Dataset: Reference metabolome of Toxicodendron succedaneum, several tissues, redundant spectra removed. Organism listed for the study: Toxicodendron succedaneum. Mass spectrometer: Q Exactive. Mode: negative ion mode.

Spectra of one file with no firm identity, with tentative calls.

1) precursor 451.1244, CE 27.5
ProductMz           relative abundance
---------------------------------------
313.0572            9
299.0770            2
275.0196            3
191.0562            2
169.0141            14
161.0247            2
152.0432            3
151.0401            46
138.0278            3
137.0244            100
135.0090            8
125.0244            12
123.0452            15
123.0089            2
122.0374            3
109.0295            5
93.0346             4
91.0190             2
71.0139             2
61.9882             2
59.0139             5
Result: Assigned ions: 151.0401 C8H7O3-, 137.0244 C7H5O3-, 123.0452 C7H7O2-. [M-H]- of C21H24O11; probably Catechin 3-O-glucose, OCC1OC(OC2Cc3c(O)cc(O)cc3OC2c2ccc(O)c(O)c2)C(O)C(O)C1O or a near isomer. Likely class: Flavonoids. Confidence 0.88.
Chance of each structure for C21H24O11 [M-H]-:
- Catechin 3-O-glucose, OCC1OC(OC2Cc3c(O)cc(O)cc3OC2c2ccc(O)c(O)c2)C(O)C(O)C1O, p=50%
- OCC1OC(CO)(OC2Cc3c(O)cc(O)cc3OC2c2ccc(O)c(O)c2)C(O)C1O, p=3%
- other, p=47%

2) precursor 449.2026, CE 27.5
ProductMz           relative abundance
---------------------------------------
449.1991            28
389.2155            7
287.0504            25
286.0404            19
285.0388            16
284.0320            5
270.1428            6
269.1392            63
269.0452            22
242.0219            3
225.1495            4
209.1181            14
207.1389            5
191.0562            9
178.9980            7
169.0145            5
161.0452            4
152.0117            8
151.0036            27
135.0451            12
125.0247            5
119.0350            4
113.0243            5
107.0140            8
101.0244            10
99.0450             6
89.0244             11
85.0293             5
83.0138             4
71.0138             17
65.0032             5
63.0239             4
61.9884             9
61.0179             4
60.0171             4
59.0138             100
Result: Mass differences fit C6H12O6 to 269.1392. Peaks explained: 269.1392 C14H21O5-, 59.0138 C2H3O2-. Ion C20H33O11-, likely [M-H]- of C20H34O11; structure open. Confidence 0.90.
Chance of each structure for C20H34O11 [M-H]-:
- CC(CC=CCC(C)C(CC(=O)O)OC1OC(CO)C(O)C(O)C1O)C(O)CC(=O)O, p=22%
- other, p=78%

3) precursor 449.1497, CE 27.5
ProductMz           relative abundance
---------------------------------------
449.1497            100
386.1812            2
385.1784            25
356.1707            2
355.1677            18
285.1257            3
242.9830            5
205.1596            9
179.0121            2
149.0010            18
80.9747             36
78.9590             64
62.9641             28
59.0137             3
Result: Ion C19H31O8P2-, likely [M-H]- of C19H32O8P2; structure open. Confidence 0.72.

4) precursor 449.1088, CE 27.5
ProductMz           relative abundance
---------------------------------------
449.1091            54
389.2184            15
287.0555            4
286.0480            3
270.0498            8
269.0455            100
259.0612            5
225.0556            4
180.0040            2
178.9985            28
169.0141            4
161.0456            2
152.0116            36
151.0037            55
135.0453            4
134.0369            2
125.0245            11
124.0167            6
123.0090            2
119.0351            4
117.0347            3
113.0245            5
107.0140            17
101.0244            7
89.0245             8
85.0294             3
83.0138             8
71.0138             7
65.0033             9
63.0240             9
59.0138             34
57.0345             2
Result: Mass differences fit C6H12O6 to 269.0455. Main product ions: 269.0455 C15H9O5-, 125.0245 C6H5O3-, 63.0240 C5H3-, 59.0138 C2H3O2-. [M-H]- of C21H22O11; a weak lead is O=C1c2c(O)cc(O)cc2OC(c2ccc(O)cc2)C1OC1OC(CO)C(O)C(O)C1O or something close to it. Likely class: Flavonoids. Confidence 0.51.
Chance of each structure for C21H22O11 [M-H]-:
- O=C1c2c(O)cc(O)cc2OC(c2ccc(O)cc2)C1OC1OC(CO)C(O)C(O)C1O, p=38%
- other, p=62%

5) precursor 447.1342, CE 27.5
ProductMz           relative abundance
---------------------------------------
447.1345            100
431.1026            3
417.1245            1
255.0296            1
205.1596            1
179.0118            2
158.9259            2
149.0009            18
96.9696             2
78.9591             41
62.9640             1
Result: Assigned ions: 431.1026 C18H25O8P2-, 149.0009 C4H6O4P-, 78.9591 O3P-. Ion formula probably C19H29O8P2-. Confidence 0.57.
Chance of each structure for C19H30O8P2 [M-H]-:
- CC(C)(C)c1ccc(OP2(=O)OCC3(COP(=O)(O)OC3)CO2)c(C(C)(C)C)c1, p=47%
- other, p=53%

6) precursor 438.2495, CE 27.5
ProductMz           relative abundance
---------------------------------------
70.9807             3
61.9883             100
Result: Ion formula probably C23H36NO7-. Confidence 0.87.

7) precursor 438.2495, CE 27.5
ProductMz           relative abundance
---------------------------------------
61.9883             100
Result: Ion formula probably C23H36NO7-. Confidence 0.89.

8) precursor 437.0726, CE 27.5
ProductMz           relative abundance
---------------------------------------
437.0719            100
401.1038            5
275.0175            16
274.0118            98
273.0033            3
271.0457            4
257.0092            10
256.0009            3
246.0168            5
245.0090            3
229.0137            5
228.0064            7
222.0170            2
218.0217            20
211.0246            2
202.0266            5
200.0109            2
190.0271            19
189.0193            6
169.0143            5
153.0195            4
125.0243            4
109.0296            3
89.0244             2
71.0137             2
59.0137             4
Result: Mass differences fit C6H12O6 to 257.0092. [M-H]- of C19H18O12; a weak lead is O=c1c2cc(O)c(O)cc2oc2cc(O)c(OC3OC(CO)C(O)C(O)C3O)c(O)c12 or something close to it. Likely class: Benzopyrans. Confidence 0.51.

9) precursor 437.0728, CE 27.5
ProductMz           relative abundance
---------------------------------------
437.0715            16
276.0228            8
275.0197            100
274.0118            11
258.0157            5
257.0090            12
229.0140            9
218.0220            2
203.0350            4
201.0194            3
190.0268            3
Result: Mass differences fit C6H10O5 to 275.0197, C6H12O6 to 257.0090. [M-H]- of C19H18O12; a weak lead is O=c1c2cc(O)c(O)cc2oc2c(OC3OC(CO)C(O)C(O)C3O)c(O)cc(O)c12 or something close to it. Confidence 0.50.

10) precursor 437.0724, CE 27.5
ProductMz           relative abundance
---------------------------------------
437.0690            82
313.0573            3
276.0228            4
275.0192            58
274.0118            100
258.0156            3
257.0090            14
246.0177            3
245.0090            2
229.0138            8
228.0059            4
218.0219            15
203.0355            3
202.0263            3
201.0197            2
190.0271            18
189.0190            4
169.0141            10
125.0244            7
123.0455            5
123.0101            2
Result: Mass differences fit C6H10O5 to 275.0192, C6H12O6 to 257.0090. Low-mass fragments fit 125.0244 C6H5O3-. Formula candidates: C13H18N4O11P- (score 0.16, explains 94%). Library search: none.

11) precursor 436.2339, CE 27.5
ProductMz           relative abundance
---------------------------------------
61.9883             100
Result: Ion formula probably C23H34NO7-. Confidence 0.71.

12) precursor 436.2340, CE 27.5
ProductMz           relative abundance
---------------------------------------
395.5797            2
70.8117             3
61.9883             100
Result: Ion formula probably C23H34NO7-. Confidence 0.53.

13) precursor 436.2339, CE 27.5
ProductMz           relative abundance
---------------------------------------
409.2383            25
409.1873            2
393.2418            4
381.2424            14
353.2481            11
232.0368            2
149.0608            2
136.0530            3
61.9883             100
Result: Ion formula probably C23H34NO7-. Confidence 0.79.

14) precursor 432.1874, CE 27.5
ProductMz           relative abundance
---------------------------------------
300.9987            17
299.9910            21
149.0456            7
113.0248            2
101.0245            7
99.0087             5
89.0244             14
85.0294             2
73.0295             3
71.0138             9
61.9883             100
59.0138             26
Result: Peaks explained: 149.0456 C5H9O5-, 101.0245 C4H5O3-, 99.0087 C4H3O3-, 89.0244 C3H5O3-, 71.0138 C3H3O2-, 59.0138 C2H3O2-. Ion formula probably C19H30NO10-. Confidence 0.78.

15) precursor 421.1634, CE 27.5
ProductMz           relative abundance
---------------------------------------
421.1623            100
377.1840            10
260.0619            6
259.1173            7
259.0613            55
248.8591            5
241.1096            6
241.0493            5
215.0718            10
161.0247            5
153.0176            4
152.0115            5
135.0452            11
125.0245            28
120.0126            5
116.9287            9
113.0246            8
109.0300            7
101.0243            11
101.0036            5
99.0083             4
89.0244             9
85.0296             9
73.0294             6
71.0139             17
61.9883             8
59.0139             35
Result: Low-mass fragments fit 125.0245 C6H5O3-, 113.0246 C5H5O3-, 109.0300 C6H5O2-, 101.0243 C4H5O3-, 89.0244 C3H5O3-, 85.0296 C4H5O2-, 71.0139 C3H3O2-, 59.0139 C2H3O2-. No confident formula. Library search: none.

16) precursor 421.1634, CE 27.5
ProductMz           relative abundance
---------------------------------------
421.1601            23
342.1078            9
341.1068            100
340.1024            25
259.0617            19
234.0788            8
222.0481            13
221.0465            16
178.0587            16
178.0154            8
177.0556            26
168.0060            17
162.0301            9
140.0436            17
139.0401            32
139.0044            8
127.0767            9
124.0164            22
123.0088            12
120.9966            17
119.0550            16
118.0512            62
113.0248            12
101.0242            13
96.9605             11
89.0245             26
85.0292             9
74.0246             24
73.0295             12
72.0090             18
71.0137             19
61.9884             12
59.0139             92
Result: Low-mass fragments fit 139.0401 C7H7O3-, 118.0512 C4H8NO3-, 101.0242 C4H5O3-, 89.0245 C3H5O3-, 74.0246 C2H4NO2-, 72.0090 C2H2NO2-, 71.0137 C3H3O2-, 59.0139 C2H3O2-. No confident formula. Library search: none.
